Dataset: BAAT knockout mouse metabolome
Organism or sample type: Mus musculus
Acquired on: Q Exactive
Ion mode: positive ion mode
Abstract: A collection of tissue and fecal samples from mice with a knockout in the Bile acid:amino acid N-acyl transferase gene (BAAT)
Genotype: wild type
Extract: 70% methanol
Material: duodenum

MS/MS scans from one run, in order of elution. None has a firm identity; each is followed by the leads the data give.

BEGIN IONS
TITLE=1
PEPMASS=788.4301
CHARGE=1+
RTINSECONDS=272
70.065 100 C4H8N+
72.081 16 C4H10N+
84.044 26 C4H6NO+
86.096 98 C5H12N+
101.071 17 C4H9N2O+
120.081 28 C8H10N+
169.133 15 C9H17N2O+
231.113 10 C13H15N2O2+
419.226 12 C20H35O9+
517.277 20
END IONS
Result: Ion C37H58N9O10+, likely [M+H]+ of C37H57N9O10; structure open.

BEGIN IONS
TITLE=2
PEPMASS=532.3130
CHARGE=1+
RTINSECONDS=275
70.065 100 C4H8N+
72.081 40 C4H10N+
86.096 35 C5H12N+
120.081 9 C8H10N+
143.118 7 C7H15N2O+
171.112 6 C8H15N2O2+
183.149 4
229.155 5 C11H21N2O3+
263.139 48 C14H19N2O3+
270.181 9 C13H24N3O3+
END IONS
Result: Ion C27H42N5O6+, likely [M+H]+ of C27H41N5O6; structure open. Likely class: Polypeptides.

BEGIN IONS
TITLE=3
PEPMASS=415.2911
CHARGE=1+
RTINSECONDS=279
72.081 20 C4H10N+
86.096 100 C5H12N+
143.118 16 C7H15N2O+
146.118 3
171.113 11 C8H15N2O2+
185.165 4 C10H21N2O+
239.175 3
245.185 17 C12H25N2O3+
284.197 8 C14H26N3O3+
END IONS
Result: [M+H]+ of C20H38N4O5; a weak lead is CC(C)CC(NC(=O)C(CC(C)C)NC(=O)C(NC(=O)C(C)N)C(C)C)C(=O)O or something close to it. Likely class: Polypeptides.

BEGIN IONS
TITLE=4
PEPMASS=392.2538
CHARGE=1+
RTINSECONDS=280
86.096 54 C5H12N+
120.081 100 C8H10N+
233.165 46 C14H21N2O+
245.185 7 C12H25N2O3+
261.159 22 C15H21N2O2+
END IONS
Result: [M+H]+ of C21H33N3O4; a weak lead is Phe-Leu-Ile, CCC(C)C(NC(=O)C(CC(C)C)NC(=O)C(N)Cc1ccccc1)C(=O)O or something close to it. Likely class: Polypeptides.

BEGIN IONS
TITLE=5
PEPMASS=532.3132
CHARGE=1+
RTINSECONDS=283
70.065 100 C4H8N+
72.081 11 C4H10N+
86.096 12 C5H12N+
120.081 69 C8H10N+
129.102 10 C6H13N2O+
159.091 3
229.154 57 C11H21N2O3+
376.222 10 C20H30N3O4+
END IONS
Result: Ion C27H42N5O6+, likely [M+H]+ of C27H41N5O6; structure open. Likely class: Polypeptides. A better scan would help confirm this.
Chance of each structure for C27H41N5O6 [M+H]+: CCC(C)C(NC(=O)CN)C(=O)NC(Cc1ccccc1)C(=O)N1CCCC1C(=O)NC(C(=O)O)C(C)C (in silico): 0.14 | something else: 0.86

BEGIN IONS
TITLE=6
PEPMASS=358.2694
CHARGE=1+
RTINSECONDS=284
69.070 5 C5H9+
72.081 13 C4H10N+
86.096 100 C5H12N+
132.102 14 C6H14NO2+
199.180 28 C11H23N2O+
227.175 17 C12H23N2O2+
245.186 6 C12H25N2O3+
END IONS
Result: Ion C18H36N3O4+, likely [M+H]+ of C18H35N3O4; structure open.
Chance of each structure for C18H35N3O4 [M+H]+: Leu-leu-leu, CC(C)CC(N)C(=O)NC(CC(C)C)C(=O)NC(CC(C)C)C(=O)O: 0.15 | Ile-Ile-Ile, CCC(C)C(N)C(=O)NC(C(=O)NC(C(=O)O)C(C)CC)C(C)CC: 0.04 | something else: 0.81

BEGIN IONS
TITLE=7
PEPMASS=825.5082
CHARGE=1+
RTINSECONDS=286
70.065 100 C4H8N+
72.081 9 C4H10N+
84.045 8 C4H6NO+
86.096 71 C5H12N+
102.055 6 C4H8NO2+
127.087 14 C6H11N2O+
155.081 36 C7H11N2O2+
199.182 7
284.123 24 C12H18N3O5+
486.255 40 C21H36N5O8+
END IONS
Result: Ion formula probably C39H69N8O11+.

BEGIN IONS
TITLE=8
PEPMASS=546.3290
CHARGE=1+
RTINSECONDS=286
70.065 100 C4H8N+
86.096 39 C5H12N+
120.081 5 C8H10N+
229.154 7 C11H21N2O3+
263.139 57 C14H19N2O3+
END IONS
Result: Ion formula probably C28H44N5O6+. Likely class: Polypeptides.
